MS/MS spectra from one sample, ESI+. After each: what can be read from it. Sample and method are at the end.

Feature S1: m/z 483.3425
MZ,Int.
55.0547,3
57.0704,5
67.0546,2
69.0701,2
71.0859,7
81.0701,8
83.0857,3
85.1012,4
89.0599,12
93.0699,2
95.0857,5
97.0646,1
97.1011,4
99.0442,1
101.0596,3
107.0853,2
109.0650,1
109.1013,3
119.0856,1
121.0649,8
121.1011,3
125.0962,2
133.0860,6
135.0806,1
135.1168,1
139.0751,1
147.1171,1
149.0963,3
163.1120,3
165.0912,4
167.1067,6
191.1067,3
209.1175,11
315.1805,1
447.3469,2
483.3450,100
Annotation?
Best ion formula, uncertain: C29H48NaO4+. Another ion of the same compound would help confirm this. Estimated probability 0.79. Elutes at 468 s.
Peak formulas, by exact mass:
  55.0547: C4H7+
  57.0704: C4H9+
  67.0546: C5H7+
  69.0701: C5H9+
  71.0859: C5H11+
  81.0701: C6H9+
  83.0857: C6H11+
  85.1012: C6H13+
  93.0699: C7H9+
  95.0857: C7H11+
  97.0646: C6H9O+
  97.1011: C7H13+
  99.0442: C5H7O2+
  101.0596: C5H9O2+
  107.0853: C8H11+
  109.0650: C7H9O+
  109.1013: C8H13+
  119.0856: C9H11+
  121.0649: C8H9O+
  135.0806: C9H11O+
  135.1168: C10H15+
  139.0751: C8H11O2+
  147.1171: C11H15+
  149.0963: C10H13O+
  163.1120: C11H15O+
  165.0912: C10H13O2+
  167.1067: C10H15O2+
  191.1067: C12H15O2+
  209.1175: C12H17O3+
  483.3450: C29H48NaO4+ (precursor)

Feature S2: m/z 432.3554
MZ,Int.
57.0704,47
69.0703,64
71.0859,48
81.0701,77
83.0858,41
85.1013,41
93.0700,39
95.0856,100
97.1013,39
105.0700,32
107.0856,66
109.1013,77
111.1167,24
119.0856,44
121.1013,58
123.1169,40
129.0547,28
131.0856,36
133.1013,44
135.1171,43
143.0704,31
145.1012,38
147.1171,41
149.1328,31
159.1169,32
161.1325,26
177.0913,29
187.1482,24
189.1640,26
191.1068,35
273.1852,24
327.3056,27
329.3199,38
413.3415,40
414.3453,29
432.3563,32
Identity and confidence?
Best ion formula, uncertain: C28H47O3+. The selected precursor is its M+1 isotope peak. Estimated probability 0.86. Elutes at 469 s.

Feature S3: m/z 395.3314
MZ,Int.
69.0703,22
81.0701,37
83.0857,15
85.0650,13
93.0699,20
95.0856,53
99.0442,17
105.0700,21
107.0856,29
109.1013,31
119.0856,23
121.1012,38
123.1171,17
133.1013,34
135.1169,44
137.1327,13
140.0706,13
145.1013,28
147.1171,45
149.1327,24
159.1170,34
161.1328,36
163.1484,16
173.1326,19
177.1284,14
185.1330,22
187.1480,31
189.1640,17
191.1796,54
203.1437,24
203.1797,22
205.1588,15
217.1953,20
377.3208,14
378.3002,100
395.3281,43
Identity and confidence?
Best ion formula, uncertain: C28H43O+. Another ion of the same compound would help confirm this. Estimated probability 0.57. Elutes at 469 s.
Peak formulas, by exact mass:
  69.0703: C5H9+
  81.0701: C6H9+
  83.0857: C6H11+
  85.0650: C5H9O+
  93.0699: C7H9+
  95.0856: C7H11+
  105.0700: C8H9+
  107.0856: C8H11+
  109.1013: C8H13+
  119.0856: C9H11+
  123.1171: C9H15+
  135.1169: C10H15+
  137.1327: C10H17+
  145.1013: C11H13+
  147.1171: C11H15+
  149.1327: C11H17+
  159.1170: C12H15+
  161.1328: C12H17+
  163.1484: C12H19+
  173.1326: C13H17+
  177.1284: C12H17O+
  185.1330: C14H17+
  187.1480: C14H19+
  189.1640: C14H21+
  191.1796: C14H23+
  203.1437: C14H19O+
  203.1797: C15H23+
  205.1588: C14H21O+
  217.1953: C16H25+
  377.3208: C28H41+ (H2O lost)
  395.3281: C28H43O+ (precursor)

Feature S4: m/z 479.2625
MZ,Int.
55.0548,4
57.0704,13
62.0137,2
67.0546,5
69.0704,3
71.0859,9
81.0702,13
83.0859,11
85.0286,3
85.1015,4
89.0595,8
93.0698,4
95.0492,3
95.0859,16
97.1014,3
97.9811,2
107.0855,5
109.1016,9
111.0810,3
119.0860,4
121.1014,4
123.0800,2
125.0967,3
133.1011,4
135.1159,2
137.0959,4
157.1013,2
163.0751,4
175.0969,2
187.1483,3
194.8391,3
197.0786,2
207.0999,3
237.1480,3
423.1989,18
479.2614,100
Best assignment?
Formula candidates: C24H40NaO8+, score 0.09. By mass alone: 157.1013 C12H13+, 119.0860 C9H11+, 111.0810 C7H11O+, 109.1016 C8H13+, 107.0855 C8H11+, 97.1014 C7H13+, 95.0859 C7H11+, 95.0492 C6H7O+, 93.0698 C7H9+, 89.0595 C4H9O2+, 85.1015 C6H13+, 85.0286 C4H5O2+, 83.0859 C6H11+, 81.0702 C6H9+, 71.0859 C5H11+, 69.0704 C5H9+, 67.0546 C5H7+, 57.0704 C4H9+, 55.0548 C4H7+. Elutes at 469 s.

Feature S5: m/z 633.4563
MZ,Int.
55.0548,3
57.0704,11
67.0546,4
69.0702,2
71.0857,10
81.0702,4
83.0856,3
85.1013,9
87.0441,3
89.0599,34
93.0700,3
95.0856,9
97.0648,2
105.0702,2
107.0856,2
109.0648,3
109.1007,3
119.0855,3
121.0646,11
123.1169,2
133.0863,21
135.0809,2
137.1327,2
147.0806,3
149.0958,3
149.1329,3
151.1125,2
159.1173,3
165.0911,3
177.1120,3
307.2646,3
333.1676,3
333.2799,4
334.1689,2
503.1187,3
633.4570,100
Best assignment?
Ion C32H66NaO10+, likely [M+Na]+ of C32H66O10; structure open. Likely class: Organooxygen compounds. Another ion of the same compound would help confirm this. Estimated probability 0.89. Elutes at 470 s.
Peak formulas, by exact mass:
  55.0548: C4H7+
  57.0704: C4H9+
  67.0546: C5H7+
  69.0702: C5H9+
  71.0857: C5H11+
  81.0702: C6H9+
  83.0856: C6H11+
  85.1013: C6H13+
  87.0441: C4H7O2+
  89.0599: C4H9O2+
  93.0700: C7H9+
  95.0856: C7H11+
  97.0648: C6H9O+
  105.0702: C8H9+
  107.0856: C8H11+
  109.0648: C7H9O+
  109.1007: C8H13+
  119.0855: C9H11+
  121.0646: C8H9O+
  123.1169: C9H15+
  135.0809: C9H11O+
  137.1327: C10H17+
  147.0806: C10H11O+
  149.0958: C10H13O+
  149.1329: C11H17+
  151.1125: C10H15O+
  159.1173: C12H15+
  165.0911: C10H13O2+
  177.1120: C8H17O4+
  307.2646: C20H35O2+
  333.2799: C22H37O2+
  633.4570: C32H66NaO10+ (precursor)

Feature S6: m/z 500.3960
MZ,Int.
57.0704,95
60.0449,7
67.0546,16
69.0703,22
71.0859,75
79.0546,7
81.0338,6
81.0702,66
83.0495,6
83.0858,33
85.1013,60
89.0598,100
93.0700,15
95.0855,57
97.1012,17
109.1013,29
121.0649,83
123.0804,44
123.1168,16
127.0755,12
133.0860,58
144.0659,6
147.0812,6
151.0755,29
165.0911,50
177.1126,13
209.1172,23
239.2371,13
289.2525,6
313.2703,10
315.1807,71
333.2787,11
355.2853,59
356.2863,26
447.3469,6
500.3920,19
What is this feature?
Ion C28H54NO6+, likely [M+NH4]+ of C28H50O6; structure open. A better scan would help confirm this. Estimated probability 0.83. Elutes at 470 s.
Structure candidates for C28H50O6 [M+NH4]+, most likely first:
  CCCCCCCCCCCCc1ccc(OCCOCCOCCOCCOCCO)cc1 0.13
  CCCCCCCCCC(C)(C)c1ccc(OCCOCCOCCOCCOCCO)cc1 (in silico) 0.04
  not listed 0.83
Peak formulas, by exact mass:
  57.0704: C4H9+
  67.0546: C5H7+
  69.0703: C5H9+
  71.0859: C5H11+
  79.0546: C6H7+
  81.0338: C5H5O+
  81.0702: C6H9+
  83.0495: C5H7O+
  83.0858: C6H11+
  85.1013: C6H13+
  93.0700: C7H9+
  95.0855: C7H11+
  97.1012: C7H13+
  109.1013: C8H13+
  121.0649: C8H9O+
  123.0804: C8H11O+
  123.1168: C9H15+
  127.0755: C7H11O2+
  147.0812: C10H11O+
  151.0755: C9H11O2+
  165.0911: C10H13O2+
  209.1172: C12H17O3+
  239.2371: C16H31O+
  315.1807: C16H27O6+
  355.2853: C21H39O4+
  447.3469: C28H47O4+ (2 H2O + NH3 lost)
  500.3920: C28H54NO6+ (precursor)

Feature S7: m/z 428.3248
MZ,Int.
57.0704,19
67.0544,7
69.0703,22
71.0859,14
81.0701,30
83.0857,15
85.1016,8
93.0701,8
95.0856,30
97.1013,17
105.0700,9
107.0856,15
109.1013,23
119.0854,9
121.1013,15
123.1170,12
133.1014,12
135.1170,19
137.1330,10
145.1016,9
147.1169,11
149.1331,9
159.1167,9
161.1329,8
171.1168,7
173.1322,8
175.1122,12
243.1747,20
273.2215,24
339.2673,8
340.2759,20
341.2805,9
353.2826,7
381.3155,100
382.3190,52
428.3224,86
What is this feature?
Mass differences fit CH2O2 to 382.3190. By mass alone: 173.1322 C13H17+, 171.1168 C13H15+, 161.1329 C12H17+, 159.1167 C12H15+, 149.1331 C11H17+, 147.1169 C11H15+, 145.1016 C11H13+, 137.1330 C10H17+, 135.1170 C10H15+, 123.1170 C9H15+, 119.0854 C9H11+, 109.1013 C8H13+, 107.0856 C8H11+, 105.0700 C8H9+, 97.1013 C7H13+, 95.0856 C7H11+, 93.0701 C7H9+, 85.1016 C6H13+, 83.0857 C6H11+, 81.0701 C6H9+, 71.0859 C5H11+, 69.0703 C5H9+, 67.0544 C5H7+, 57.0704 C4H9+. Elutes at 471 s.

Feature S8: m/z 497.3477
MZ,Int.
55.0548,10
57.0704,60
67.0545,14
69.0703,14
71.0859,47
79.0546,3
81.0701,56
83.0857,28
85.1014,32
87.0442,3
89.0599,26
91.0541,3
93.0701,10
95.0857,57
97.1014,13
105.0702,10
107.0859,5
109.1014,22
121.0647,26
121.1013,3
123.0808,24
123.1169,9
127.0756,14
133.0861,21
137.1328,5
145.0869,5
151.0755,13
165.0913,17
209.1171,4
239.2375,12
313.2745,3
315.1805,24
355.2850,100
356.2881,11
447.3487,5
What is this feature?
Best ion formula, uncertain: C28H49O7+. Estimated probability 0.63. Elutes at 471 s.
Peak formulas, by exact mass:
  55.0548: C4H7+
  57.0704: C4H9+
  67.0545: C5H7+
  69.0703: C5H9+
  71.0859: C5H11+
  81.0701: C6H9+
  83.0857: C6H11+
  85.1014: C6H13+
  93.0701: C7H9+
  95.0857: C7H11+
  97.1014: C7H13+
  105.0702: C8H9+
  107.0859: C8H11+
  109.1014: C8H13+
  121.0647: C8H9O+
  123.0808: C8H11O+
  123.1169: C9H15+
  127.0756: C7H11O2+
  137.1328: C10H17+
  145.0869: C7H13O3+
  151.0755: C9H11O2+
  165.0913: C10H13O2+
  209.1171: C12H17O3+
  239.2375: C16H31O+
  315.1805: C16H27O6+
  355.2850: C21H39O4+

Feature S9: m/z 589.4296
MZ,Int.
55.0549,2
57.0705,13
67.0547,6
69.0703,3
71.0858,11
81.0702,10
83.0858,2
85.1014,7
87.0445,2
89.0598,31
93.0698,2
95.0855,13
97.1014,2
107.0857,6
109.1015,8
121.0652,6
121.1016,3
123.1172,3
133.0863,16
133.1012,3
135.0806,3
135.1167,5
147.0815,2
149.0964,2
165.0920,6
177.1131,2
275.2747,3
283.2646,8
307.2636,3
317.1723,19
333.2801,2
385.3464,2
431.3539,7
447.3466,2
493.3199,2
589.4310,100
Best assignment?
By mass alone: 149.0964 C10H13O+, 135.1167 C10H15+, 135.0806 C9H11O+, 123.1172 C9H15+, 121.0652 C8H9O+, 109.1015 C8H13+, 107.0857 C8H11+, 97.1014 C7H13+, 95.0855 C7H11+, 93.0698 C7H9+, 89.0598 C4H9O2+, 87.0445 C4H7O2+, 85.1014 C6H13+, 83.0858 C6H11+, 81.0702 C6H9+, 71.0858 C5H11+, 69.0703 C5H9+, 67.0547 C5H7+, 57.0705 C4H9+, 55.0549 C4H7+. Elutes at 472 s.

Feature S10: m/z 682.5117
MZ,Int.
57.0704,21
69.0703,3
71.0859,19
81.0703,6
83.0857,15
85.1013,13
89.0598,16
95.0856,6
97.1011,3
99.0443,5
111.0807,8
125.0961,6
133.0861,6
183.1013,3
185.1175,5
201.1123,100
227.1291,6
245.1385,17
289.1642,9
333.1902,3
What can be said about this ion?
Best ion formula, uncertain: C35H72NO11+. Estimated probability 0.58. Elutes at 472 s.
Peak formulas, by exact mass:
  57.0704: C4H9+
  71.0859: C5H11+
  81.0703: C6H9+
  83.0857: C6H11+
  85.1013: C6H13+
  89.0598: C4H9O2+
  95.0856: C7H11+
  99.0443: C5H7O2+
  111.0807: C7H11O+
  185.1175: C10H17O3+
  201.1123: C10H17O4+
  227.1291: C12H19O4+
  245.1385: C12H21O5+
  289.1642: C14H25O6+

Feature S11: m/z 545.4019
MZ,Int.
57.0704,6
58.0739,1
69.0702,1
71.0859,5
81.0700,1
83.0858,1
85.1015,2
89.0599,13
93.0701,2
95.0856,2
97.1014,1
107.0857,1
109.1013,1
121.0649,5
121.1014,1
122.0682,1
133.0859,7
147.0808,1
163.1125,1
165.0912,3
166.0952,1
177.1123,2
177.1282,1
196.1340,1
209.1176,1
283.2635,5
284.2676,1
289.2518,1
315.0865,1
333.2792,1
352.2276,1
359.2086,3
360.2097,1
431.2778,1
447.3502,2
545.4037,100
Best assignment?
[M+Na]+ of C28H58O8; a weak lead is CCCCCCCCCCCCCCOCCOCCOCCOCCOCCOCCOCCO or something close to it. Another ion of the same compound would help confirm this. Estimated probability 0.50. Elutes at 473 s.
Peak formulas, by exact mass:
  57.0704: C4H9+
  69.0702: C5H9+
  71.0859: C5H11+
  81.0700: C6H9+
  83.0858: C6H11+
  85.1015: C6H13+
  93.0701: C7H9+
  95.0856: C7H11+
  97.1014: C7H13+
  107.0857: C8H11+
  109.1013: C8H13+
  121.0649: C8H9O+
  147.0808: C10H11O+
  163.1125: C11H15O+
  165.0912: C10H13O2+
  177.1282: C12H17O+
  209.1176: C12H17O3+
  283.2635: C18H35O2+
  545.4037: C28H58NaO8+ (precursor)

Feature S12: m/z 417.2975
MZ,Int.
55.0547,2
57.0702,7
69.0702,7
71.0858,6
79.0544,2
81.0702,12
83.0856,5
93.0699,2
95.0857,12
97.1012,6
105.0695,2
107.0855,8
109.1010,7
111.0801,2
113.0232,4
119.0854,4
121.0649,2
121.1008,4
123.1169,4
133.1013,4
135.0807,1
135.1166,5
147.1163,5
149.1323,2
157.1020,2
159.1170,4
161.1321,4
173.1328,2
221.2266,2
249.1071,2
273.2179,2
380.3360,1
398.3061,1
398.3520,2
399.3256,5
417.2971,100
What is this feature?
Ion C24H42NaO4+, likely [M+Na]+ of C24H42O4; structure open. Estimated probability 0.75. Elutes at 473 s.
Peak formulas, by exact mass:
  55.0547: C4H7+
  57.0702: C4H9+
  69.0702: C5H9+
  71.0858: C5H11+
  79.0544: C6H7+
  81.0702: C6H9+
  83.0856: C6H11+
  93.0699: C7H9+
  95.0857: C7H11+
  97.1012: C7H13+
  105.0695: C8H9+
  107.0855: C8H11+
  109.1010: C8H13+
  111.0801: C7H11O+
  113.0232: C5H5O3+
  119.0854: C9H11+
  121.0649: C8H9O+
  123.1169: C9H15+
  135.0807: C9H11O+
  135.1166: C10H15+
  147.1163: C11H15+
  149.1323: C11H17+
  157.1020: C12H13+
  159.1170: C12H15+
  161.1321: C12H17+
  173.1328: C13H17+
  221.2266: C16H29+
  417.2971: C24H42NaO4+ (precursor)

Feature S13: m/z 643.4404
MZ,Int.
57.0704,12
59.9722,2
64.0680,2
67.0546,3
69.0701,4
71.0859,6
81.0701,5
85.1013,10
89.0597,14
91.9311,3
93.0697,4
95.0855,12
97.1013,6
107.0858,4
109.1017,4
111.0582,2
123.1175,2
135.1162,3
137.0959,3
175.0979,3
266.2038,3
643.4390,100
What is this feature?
Formula candidates: C35H63O10+, score 0.57. If right, neutral C35H62O10, [M+H]+. If C35H63O10+: main product ions: 137.0959 C9H13O+, 135.1162 C10H15+, 123.1175 C9H15+, 109.1017 C8H13+, 107.0858 C8H11+, 97.1013 C7H13+, 95.0855 C7H11+, 93.0697 C7H9+, 85.1013 C6H13+, 81.0701 C6H9+, 71.0859 C5H11+, 69.0701 C5H9+, 67.0546 C5H7+, 57.0704 C4H9+. Elutes at 474 s.

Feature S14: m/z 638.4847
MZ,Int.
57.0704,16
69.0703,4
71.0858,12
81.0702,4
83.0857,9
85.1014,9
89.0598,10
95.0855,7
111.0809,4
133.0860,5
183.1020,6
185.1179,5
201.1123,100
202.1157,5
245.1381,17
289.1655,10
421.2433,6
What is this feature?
Best ion formula, uncertain: C33H68NO10+. Estimated probability 0.54. Elutes at 474 s.
Peak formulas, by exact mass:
  57.0704: C4H9+
  71.0858: C5H11+
  81.0702: C6H9+
  83.0857: C6H11+
  85.1014: C6H13+
  89.0598: C4H9O2+
  95.0855: C7H11+
  111.0809: C7H11O+
  183.1020: C10H15O3+
  185.1179: C10H17O3+
  201.1123: C10H17O4+
  245.1381: C12H21O5+
  289.1655: C14H25O6+

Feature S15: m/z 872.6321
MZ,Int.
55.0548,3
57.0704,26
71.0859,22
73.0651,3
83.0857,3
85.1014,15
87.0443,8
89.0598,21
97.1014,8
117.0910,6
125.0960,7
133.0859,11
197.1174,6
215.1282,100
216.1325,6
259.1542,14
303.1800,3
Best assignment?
By mass alone: 117.0910 C6H13O2+, 97.1014 C7H13+, 89.0598 C4H9O2+, 87.0443 C4H7O2+, 85.1014 C6H13+, 71.0859 C5H11+, 57.0704 C4H9+. Elutes at 474 s.

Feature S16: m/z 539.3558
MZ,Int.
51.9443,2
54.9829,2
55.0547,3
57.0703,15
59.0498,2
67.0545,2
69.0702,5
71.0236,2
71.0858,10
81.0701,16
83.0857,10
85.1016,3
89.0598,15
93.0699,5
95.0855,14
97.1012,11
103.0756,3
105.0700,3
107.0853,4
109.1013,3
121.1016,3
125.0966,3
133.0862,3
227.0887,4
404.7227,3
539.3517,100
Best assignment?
Formula candidates: C30H51O8+, score 0.17. By mass alone: 109.1013 C8H13+, 107.0853 C8H11+, 105.0700 C8H9+, 103.0756 C5H11O2+, 97.1012 C7H13+, 95.0855 C7H11+, 93.0699 C7H9+, 89.0598 C4H9O2+, 85.1016 C6H13+, 83.0857 C6H11+, 81.0701 C6H9+, 71.0858 C5H11+, 71.0236 C2H3N2O+, 69.0702 C5H9+, 67.0545 C5H7+, 59.0498 C3H7O+, 57.0703 C4H9+, 55.0547 C4H7+. Elutes at 475 s.

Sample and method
Source: Homo sapiens
Acquired on: Q Exactive
Sample: method: C18 RP-UHPLC Q Exactive positive; swab type: S3; material: feces; extract: 90% methanol
Data set: Mass Spectrometric Assessment of Swabs Used for Sample Collection
MassIVE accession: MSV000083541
